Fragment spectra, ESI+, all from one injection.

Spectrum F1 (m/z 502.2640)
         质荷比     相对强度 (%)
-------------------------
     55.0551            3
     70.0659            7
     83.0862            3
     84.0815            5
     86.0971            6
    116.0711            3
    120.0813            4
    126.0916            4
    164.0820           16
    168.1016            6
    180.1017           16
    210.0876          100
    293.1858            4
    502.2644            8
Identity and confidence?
Low-mass fragments fit 86.0971 C5H12N+, 84.0815 C5H10N+, 70.0659 C4H8N+. RT 3.1 min.

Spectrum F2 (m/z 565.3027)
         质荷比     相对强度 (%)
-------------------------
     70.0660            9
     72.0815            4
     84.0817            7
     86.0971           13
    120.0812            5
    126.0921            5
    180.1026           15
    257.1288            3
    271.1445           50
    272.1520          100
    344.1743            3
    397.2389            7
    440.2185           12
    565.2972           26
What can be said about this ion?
Best ion formula, uncertain: C31H41N4O6+. RT 3.2 min.
Peak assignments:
- 70.0660 C4H8N+
- 72.0815 C4H10N+
- 84.0817 C5H10N+
- 86.0971 C5H12N+
- 120.0812 C8H10N+
- 126.0921 C7H12NO+
- 180.1026 C10H14NO2+
- 271.1445 C16H19N2O2+
- 272.1520 C16H20N2O2+•
- 440.2185 C24H30N3O5+ loss of C7H11NO
- 565.2972 precursor

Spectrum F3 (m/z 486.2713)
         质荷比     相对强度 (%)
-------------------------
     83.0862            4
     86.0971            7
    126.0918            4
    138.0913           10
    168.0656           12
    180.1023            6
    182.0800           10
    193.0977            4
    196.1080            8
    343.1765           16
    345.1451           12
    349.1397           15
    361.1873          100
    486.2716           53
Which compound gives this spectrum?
Low-mass fragments fit 86.0971 C5H12N+. RT 3.2 min.

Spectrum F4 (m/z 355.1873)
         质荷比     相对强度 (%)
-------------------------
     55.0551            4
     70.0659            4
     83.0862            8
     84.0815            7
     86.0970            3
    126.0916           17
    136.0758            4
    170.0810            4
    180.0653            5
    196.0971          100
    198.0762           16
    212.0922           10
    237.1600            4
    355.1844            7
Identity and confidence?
Best ion formula, uncertain: C20H28NaO4+. This spectrum alone may not be enough to confirm it. Much of the strong signal is not assigned to this ion. RT 2.9 min.

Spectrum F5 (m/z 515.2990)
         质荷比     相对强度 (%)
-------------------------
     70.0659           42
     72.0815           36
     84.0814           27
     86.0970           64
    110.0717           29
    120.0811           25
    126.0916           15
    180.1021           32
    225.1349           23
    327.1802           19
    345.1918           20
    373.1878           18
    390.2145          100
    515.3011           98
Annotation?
Low-mass fragments fit 126.0916 C7H12NO+, 120.0811 C8H10N+, 110.0717 C5H8N3+, 86.0970 C5H12N+, 84.0814 C5H10N+, 72.0815 C4H10N+, 70.0659 C4H8N+. Possible markers: 120.0811 (phenylalanine immonium), 110.0717 (histidine immonium), 86.0970 (leucine or isoleucine immonium). RT 2.9 min.

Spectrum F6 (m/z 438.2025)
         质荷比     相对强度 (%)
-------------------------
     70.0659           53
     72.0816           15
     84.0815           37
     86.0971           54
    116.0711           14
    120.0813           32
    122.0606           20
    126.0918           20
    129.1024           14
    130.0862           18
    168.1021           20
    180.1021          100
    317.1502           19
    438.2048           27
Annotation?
Best ion formula, uncertain: C24H28N3O5+. RT 2.9 min.
Peak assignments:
- 70.0659 C4H8N+
- 72.0816 C4H10N+
- 84.0815 C5H10N+
- 86.0971 C5H12N+
- 116.0711 C5H10NO2+
- 120.0813 C8H10N+
- 122.0606 C7H8NO+
- 126.0918 C7H12NO+
- 129.1024 C6H13N2O+
- 130.0862 C6H12NO2+
- 168.1021 C9H14NO2+
- 180.1021 C10H14NO2+
- 317.1502 C17H21N2O4+ loss of C7H7NO
- 438.2048 precursor

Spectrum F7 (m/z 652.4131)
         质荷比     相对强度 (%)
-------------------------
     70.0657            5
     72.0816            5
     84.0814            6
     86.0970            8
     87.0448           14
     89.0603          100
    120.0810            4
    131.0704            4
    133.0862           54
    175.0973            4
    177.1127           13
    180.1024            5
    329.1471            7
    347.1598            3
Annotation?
Likely HO-PEG14-OH, OCCOCCOCCOCCOCCOCCOCCOCCOCCOCCOCCOCCOCCOCCO (C28H58O15, [M+NH4]+). RT 2.9 min.
Peak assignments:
- 87.0448 C4H7O2+
- 89.0603 C4H9O2+ (piece *CCOCCO)
- 131.0704 C6H11O3+
- 133.0862 C6H13O3+ (piece *CCOCCOCCO)
- 177.1127 C8H17O4+ (piece *CCOCCOCCOCCO)
- 180.1024 C10H14NO2+
Chance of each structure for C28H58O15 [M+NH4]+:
- 0.83 HO-PEG14-OH, OCCOCCOCCOCCOCCOCCOCCOCCOCCOCCOCCOCCOCCOCCO
- 0.17 not listed

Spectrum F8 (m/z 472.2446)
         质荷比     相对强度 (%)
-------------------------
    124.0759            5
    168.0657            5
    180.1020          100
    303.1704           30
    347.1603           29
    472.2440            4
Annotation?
Best ion formula, uncertain: C25H34N3O6+. This scan alone may not settle the call. RT 3.3 min.
Peak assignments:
- 124.0759 C7H10NO+
- 168.0657 C8H10NO3+
- 180.1020 C10H14NO2+
- 303.1704 C17H23N2O3+ loss of C8H11NO3
- 347.1603 C18H23N2O5+ loss of C7H11NO
- 472.2440 precursor

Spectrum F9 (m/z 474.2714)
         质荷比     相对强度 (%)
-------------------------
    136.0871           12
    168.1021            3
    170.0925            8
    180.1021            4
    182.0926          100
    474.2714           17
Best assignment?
Low-mass fragments fit 170.0925 C7H12N3O2+, 136.0871 C7H10N3+. RT 3.2 min.

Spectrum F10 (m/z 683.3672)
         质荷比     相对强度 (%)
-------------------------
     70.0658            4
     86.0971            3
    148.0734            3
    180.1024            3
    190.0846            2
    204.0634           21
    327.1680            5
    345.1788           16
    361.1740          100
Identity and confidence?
Candidate ion formulas, none certain: C39H52N2NaO7+ (score 0.16, explains 97%). RT 3.1 min.

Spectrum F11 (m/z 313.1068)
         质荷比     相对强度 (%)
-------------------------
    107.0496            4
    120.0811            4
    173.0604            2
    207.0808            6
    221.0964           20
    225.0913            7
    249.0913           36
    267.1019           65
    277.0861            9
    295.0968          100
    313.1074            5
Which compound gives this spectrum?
Ion C18H17O5+, likely [M+H]+ of C18H16O5; structure open. RT 3.1 min.
Peak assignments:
- 207.0808 C15H11O+ loss of C3H6O4
- 221.0964 C16H13O+ loss of C2H4O4
- 225.0913 C15H13O2+ loss of C3H4O3
- 249.0913 C17H13O2+ loss of CH2O2 + H2O
- 267.1019 C17H15O3+ loss of CH2O2
- 277.0861 C18H13O3+ loss of 2 H2O
- 295.0968 C18H15O4+ loss of H2O
- 313.1074 precursor

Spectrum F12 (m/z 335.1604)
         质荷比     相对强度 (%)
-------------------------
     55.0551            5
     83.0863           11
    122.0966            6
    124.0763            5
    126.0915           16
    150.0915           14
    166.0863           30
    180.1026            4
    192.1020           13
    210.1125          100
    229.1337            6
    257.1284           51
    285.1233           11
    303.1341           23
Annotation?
Ion C17H23N2O5+, likely [M+H]+ of C17H22N2O5; structure open. This scan alone may not settle the call. RT 3.2 min.
Peak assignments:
- 55.0551 C4H7+
- 83.0863 C6H11+
- 122.0966 C8H12N+
- 124.0763 C7H10NO+
- 126.0915 C7H12NO+
- 150.0915 C9H12NO+ loss of C8H11NO4
- 166.0863 C9H12NO2+ loss of C8H11NO3
- 180.1026 C10H14NO2+ loss of C7H9NO3
- 192.1020 C11H14NO2+ loss of C6H9NO3
- 210.1125 C11H16NO3+ loss of C6H7NO2
- 229.1337 C14H17N2O+ loss of C3H6O4
- 257.1284 C15H17N2O2+ loss of C2H6O3
- 285.1233 C16H17N2O3+ loss of CH6O2
- 303.1341 C16H19N2O4+ loss of CH4O

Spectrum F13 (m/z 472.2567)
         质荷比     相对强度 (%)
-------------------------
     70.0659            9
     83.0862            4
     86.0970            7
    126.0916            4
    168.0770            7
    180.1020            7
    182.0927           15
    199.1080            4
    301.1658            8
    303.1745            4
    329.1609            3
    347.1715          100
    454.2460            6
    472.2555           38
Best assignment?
Low-mass fragments fit 168.0770 C7H10N3O2+, 86.0970 C5H12N+, 70.0659 C4H8N+. Candidate ion formulas, none certain: C24H34N5O5+ (score 0.25, explains 94%). RT 3.1 min.

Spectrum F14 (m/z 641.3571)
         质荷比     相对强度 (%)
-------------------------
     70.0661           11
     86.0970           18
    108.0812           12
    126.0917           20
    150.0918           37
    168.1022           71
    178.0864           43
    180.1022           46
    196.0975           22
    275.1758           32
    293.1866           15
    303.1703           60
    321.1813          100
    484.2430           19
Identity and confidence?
The ion at 321.1813 would be the monomer if this is a proton-bound dimer. Low-mass fragments fit 150.0918 C9H12NO+, 126.0917 C7H12NO+, 108.0812 C7H10N+, 86.0970 C5H12N+. Possible markers: 86.0970 (leucine or isoleucine immonium). RT 3.3 min.

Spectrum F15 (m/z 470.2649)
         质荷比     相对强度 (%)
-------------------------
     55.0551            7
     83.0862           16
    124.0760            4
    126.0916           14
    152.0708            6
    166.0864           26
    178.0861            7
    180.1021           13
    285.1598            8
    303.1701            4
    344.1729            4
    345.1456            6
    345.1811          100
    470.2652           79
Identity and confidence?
Best ion formula, uncertain: C26H36N3O5+. Possibly formed in the source. RT 3.2 min.
Peak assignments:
- 55.0551 C4H7+
- 83.0862 C6H11+
- 126.0916 C7H12NO+
- 152.0708 C8H10NO2+
- 166.0864 C9H12NO2+
- 178.0861 C10H12NO2+
- 180.1021 C10H14NO2+
- 285.1598 C17H21N2O2+ loss of C9H15NO3
- 345.1456 C18H21N2O5+ loss of C8H15N
- 345.1811 C19H25N2O4+ loss of C7H11NO
- 470.2652 precursor

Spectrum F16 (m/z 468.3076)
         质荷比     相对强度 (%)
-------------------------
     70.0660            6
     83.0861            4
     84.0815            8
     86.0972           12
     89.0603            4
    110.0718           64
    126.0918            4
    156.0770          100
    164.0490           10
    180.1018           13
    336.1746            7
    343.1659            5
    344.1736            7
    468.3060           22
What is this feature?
Ion C24H42N3O6+, likely [M+H]+ of C24H41N3O6; structure open. This scan alone may not settle the call. RT 3.1 min.
Peak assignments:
- 70.0660 C4H8N+
- 83.0861 C6H11+
- 84.0815 C5H10N+
- 86.0972 C5H12N+
- 110.0718 C5H8N3+
- 126.0918 C7H12NO+
- 156.0770 C6H10N3O2+
- 180.1018 C10H14NO2+
- 468.3060 precursor

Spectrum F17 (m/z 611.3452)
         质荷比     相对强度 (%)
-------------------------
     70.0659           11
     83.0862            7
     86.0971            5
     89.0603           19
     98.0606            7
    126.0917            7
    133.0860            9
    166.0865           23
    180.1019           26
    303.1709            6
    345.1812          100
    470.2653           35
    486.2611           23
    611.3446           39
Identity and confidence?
Ion C33H47N4O7+, likely [M+H]+ of C33H46N4O7; structure open. RT 3.1 min.
Peak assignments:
- 70.0659 C4H8N+
- 83.0862 C6H11+
- 86.0971 C5H12N+
- 98.0606 C5H8NO+
- 126.0917 C7H12NO+
- 166.0865 C9H12NO2+
- 180.1019 C10H14NO2+
- 303.1709 C17H23N2O3+
- 345.1812 C19H25N2O4+
- 470.2653 C26H36N3O5+ loss of C7H11NO2
- 486.2611 C26H36N3O6+ loss of C7H11NO
- 611.3446 precursor
Chance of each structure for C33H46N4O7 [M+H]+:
- 0.09 CCC1C(C=C2NC(Cc3[nH]c(CC4NC(=O)C(C(C)O)=C4C)c(C)c3CCC(=O)O)=C(CCC(=O)O)C2C)NC(=O)C1C
- 0.07 CCC1C(CC2=NC(Cc3[nH]c(CC4NC(=O)C(CCO)=C4C)c(C)c3CCC(=O)O)C(CCC(=O)O)=C2C)NC(=O)C1C (in silico)
- 0.04 CCC1=C(C)C(Cc2[nH]c(Cc3[nH]c(CC4NC(=O)C(C)C4CCO)c(C)c3CCC(=O)O)c(CCC(=O)O)c2C)NC1=O (in silico)
- 0.80 not listed

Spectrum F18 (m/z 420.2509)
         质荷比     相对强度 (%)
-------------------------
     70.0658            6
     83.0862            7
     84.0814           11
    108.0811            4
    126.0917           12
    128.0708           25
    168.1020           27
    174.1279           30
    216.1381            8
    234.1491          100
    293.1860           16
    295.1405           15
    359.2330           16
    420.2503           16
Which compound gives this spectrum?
Best ion formula, uncertain: C22H34N3O5+. RT 3.2 min.
Peak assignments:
- 70.0658 C4H8N+
- 83.0862 C6H11+
- 84.0814 C5H10N+
- 108.0811 C7H10N+
- 126.0917 C7H12NO+
- 128.0708 C6H10NO2+
- 168.1020 C9H14NO2+
- 174.1279 C12H16N+
- 216.1381 C14H18NO+
- 234.1491 C14H20NO2+ loss of C8H14N2O3
- 293.1860 C16H25N2O3+ loss of C6H9NO2
- 359.2330 C21H31N2O3+ loss of CH3NO2
- 420.2503 precursor

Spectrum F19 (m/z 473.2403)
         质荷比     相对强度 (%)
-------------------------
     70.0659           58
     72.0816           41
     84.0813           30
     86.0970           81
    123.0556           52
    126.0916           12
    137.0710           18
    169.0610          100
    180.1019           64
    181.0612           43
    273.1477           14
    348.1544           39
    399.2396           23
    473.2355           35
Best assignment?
Ion C24H33N4O6+, likely [M+H]+ of C24H32N4O6; structure open. This scan alone may not settle the call. RT 2.9 min.
Peak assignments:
- 70.0659 C4H8N+
- 72.0816 C4H10N+
- 84.0813 C5H10N+
- 86.0970 C5H12N+
- 123.0556 C6H7N2O+
- 126.0916 C7H12NO+
- 137.0710 C7H9N2O+
- 169.0610 C7H9N2O3+
- 180.1019 C10H14NO2+
- 181.0612 C8H9N2O3+
- 273.1477 C15H19N3O2+•
- 399.2396 C22H31N4O3+ loss of C2H2O3
- 473.2355 precursor

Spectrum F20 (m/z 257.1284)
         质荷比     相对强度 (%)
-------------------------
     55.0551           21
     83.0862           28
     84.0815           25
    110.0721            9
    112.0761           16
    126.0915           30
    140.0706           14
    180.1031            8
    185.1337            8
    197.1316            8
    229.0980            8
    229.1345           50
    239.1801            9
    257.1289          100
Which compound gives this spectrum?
Best ion formula, uncertain: C15H17N2O2+. RT 3.2 min.
Peak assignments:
- 55.0551 C4H7+
- 83.0862 C6H11+ loss of C9H6N2O2
- 84.0815 C5H10N+ loss of C10H7NO2
- 112.0761 C6H10NO+ loss of C9H7NO
- 126.0915 C7H12NO+ loss of C8H5NO
- 140.0706 C7H10NO2+ loss of C8H7N
- 180.1031 C10H14NO2+ loss of C5H3N
- 185.1337 C14H17+ loss of CN2O2
- 229.0980 C13H13N2O2+ loss of C2H4
- 229.1345 C14H17N2O+ loss of CO
- 257.1289 precursor

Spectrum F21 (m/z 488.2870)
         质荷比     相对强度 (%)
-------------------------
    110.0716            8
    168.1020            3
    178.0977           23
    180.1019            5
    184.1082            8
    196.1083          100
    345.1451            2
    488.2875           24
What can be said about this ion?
Low-mass fragments fit 110.0716 C5H8N3+. Candidate ion formulas, none certain: C25H38N5O5+ (score 0.17, explains 100%). RT 3.2 min.

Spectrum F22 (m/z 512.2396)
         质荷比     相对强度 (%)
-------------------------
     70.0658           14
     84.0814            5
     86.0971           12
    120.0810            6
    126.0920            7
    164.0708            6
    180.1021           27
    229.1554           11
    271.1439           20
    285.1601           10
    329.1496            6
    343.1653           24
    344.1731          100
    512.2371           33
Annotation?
Low-mass fragments fit 126.0920 C7H12NO+, 120.0810 C8H10N+, 86.0971 C5H12N+, 84.0814 C5H10N+, 70.0658 C4H8N+. Candidate ion formulas, none certain: C27H34N3O7+ (score 0.40, explains 100%). RT 3.2 min.

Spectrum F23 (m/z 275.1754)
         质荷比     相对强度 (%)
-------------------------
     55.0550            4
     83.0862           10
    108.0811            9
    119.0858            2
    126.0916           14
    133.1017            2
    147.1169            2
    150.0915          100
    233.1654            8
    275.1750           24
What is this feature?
Ion C16H23N2O2+, likely [M+H]+ of C16H22N2O2; structure open. RT 3.3 min.
Peak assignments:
- 83.0862 C6H11+ loss of C10H12N2O2
- 108.0811 C7H10N+ loss of C9H13NO2
- 126.0916 C7H12NO+ loss of C9H11NO
- 150.0915 C9H12NO+ loss of C7H11NO
- 233.1654 C14H21N2O+ loss of C2H2O
- 275.1750 precursor

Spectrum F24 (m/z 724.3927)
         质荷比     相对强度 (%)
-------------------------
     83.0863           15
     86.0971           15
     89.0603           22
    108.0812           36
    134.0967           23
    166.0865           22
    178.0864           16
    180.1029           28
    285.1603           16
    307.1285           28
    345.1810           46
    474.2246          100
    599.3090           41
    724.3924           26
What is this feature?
Best ion formula, uncertain: C38H54N5O9+. RT 3.3 min.
Peak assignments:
- 83.0863 C6H11+
- 86.0971 C5H12N+
- 108.0812 C7H10N+
- 134.0967 C9H12N+
- 166.0865 C9H12NO2+
- 178.0864 C10H12NO2+
- 180.1029 C10H14NO2+
- 285.1603 C17H21N2O2+
- 307.1285 C13H17N5O4+•
- 345.1810 C19H25N2O4+
- 474.2246 C24H32N3O7+
- 599.3090 C31H43N4O8+ loss of C7H11NO
- 724.3924 precursor

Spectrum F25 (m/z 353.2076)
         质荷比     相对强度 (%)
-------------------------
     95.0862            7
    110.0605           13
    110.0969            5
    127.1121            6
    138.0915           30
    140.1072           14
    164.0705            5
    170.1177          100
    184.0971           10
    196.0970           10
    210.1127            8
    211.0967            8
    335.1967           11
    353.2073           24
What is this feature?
Ion C18H29N2O5+, likely [M+H]+ of C18H28N2O5; structure open. This scan alone may not settle the call. RT 3.0 min.
Peak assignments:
- 95.0862 C7H11+
- 110.0605 C6H8NO+
- 110.0969 C7H12N+
- 127.1121 C8H15O+
- 138.0915 C8H12NO+
- 140.1072 C8H14NO+
- 164.0705 C9H10NO2+ loss of C9H19NO3
- 170.1177 C9H16NO2+ loss of C9H13NO3
- 184.0971 C9H14NO3+ loss of C9H15NO2
- 196.0970 C10H14NO3+ loss of C8H15NO2
- 210.1127 C11H16NO3+ loss of C7H13NO2
- 211.0967 C11H15O4+ loss of C7H14N2O
- 335.1967 C18H27N2O4+ loss of H2O
- 353.2073 precursor

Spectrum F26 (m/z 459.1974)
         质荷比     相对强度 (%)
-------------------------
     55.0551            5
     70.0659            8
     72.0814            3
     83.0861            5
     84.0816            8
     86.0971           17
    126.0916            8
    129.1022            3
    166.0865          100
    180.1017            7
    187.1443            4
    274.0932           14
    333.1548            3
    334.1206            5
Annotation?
Candidate ion formulas, none certain: C20H31N2O10+ (score 0.86, explains 88%). Assuming C20H31N2O10+: main product ions: 274.0932 C11H16NO7+, 180.1017 C10H14NO2+, 166.0865 C9H12NO2+, 126.0916 C7H12NO+, 86.0971 C5H12N+, 84.0816 C5H10N+, 83.0861 C6H11+, 70.0659 C4H8N+, 55.0551 C4H7+. RT 3.0 min.

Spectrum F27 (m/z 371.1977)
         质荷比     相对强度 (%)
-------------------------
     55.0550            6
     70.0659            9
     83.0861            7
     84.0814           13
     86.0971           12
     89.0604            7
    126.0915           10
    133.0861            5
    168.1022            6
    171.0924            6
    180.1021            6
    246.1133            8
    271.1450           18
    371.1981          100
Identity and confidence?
Low-mass fragments fit 171.0924 C11H11N2+, 133.0861 C6H13O3+, 126.0915 C7H12NO+, 89.0604 C4H9O2+, 86.0971 C5H12N+, 84.0814 C5H10N+, 83.0861 C6H11+, 70.0659 C4H8N+, 55.0550 C4H7+. Possible markers: 133.0861 (polyethylene glycol unit), 89.0604 (polyethylene glycol unit), 86.0971 (leucine or isoleucine immonium). RT 3.0 min.

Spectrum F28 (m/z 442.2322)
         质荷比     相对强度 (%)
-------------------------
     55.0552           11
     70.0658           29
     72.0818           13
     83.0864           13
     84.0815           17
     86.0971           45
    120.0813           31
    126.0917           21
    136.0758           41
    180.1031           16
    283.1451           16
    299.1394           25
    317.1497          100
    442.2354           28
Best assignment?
Best ion formula, uncertain: C24H32N3O5+. This scan alone may not settle the call. RT 3.0 min.
Peak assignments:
- 55.0552 C4H7+
- 70.0658 C4H8N+
- 72.0818 C4H10N+
- 83.0864 C6H11+
- 84.0815 C5H10N+
- 86.0971 C5H12N+
- 120.0813 C8H10N+
- 126.0917 C7H12NO+
- 136.0758 C8H10NO+
- 180.1031 C10H14NO2+
- 283.1451 C17H19N2O2+ loss of C7H13NO3
- 299.1394 C17H19N2O3+ loss of C7H13NO2
- 317.1497 C17H21N2O4+ loss of C7H11NO
- 442.2354 precursor
Chance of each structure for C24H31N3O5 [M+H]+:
- 0.05 Tyr-Phe-Leu, CC(C)CC(NC(=O)C(Cc1ccccc1)NC(=O)C(N)Cc1ccc(O)cc1)C(=O)O
- 0.04 Phe-Tyr-Leu, CC(C)CC(NC(=O)C(Cc1ccc(O)cc1)NC(=O)C(N)Cc1ccccc1)C(=O)O
- 0.03 Phe-Tyr-Ile, CCC(C)C(NC(=O)C(Cc1ccc(O)cc1)NC(=O)C(N)Cc1ccccc1)C(=O)O
- 0.88 not listed

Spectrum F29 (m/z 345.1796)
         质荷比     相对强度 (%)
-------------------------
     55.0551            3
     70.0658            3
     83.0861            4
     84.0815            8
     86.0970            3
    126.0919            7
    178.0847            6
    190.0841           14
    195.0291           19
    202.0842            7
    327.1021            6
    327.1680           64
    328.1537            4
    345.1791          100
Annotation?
Low-mass fragments fit 126.0919 C7H12NO+, 86.0970 C5H12N+, 84.0815 C5H10N+, 83.0861 C6H11+, 70.0658 C4H8N+. RT 3.0 min.

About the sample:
Organism: Homo sapiens
Mass spectrometer: Q Exactive
Treatment: anti-inflammatory diet
Extract: methanol-water (1:1)
Clinical group: rheumatoid arthritis
Method: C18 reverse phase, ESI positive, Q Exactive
Material: feces
Time: visit T1
Data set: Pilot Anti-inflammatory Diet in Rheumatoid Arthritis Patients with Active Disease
Keywords: rheumatoid arthritis, diet
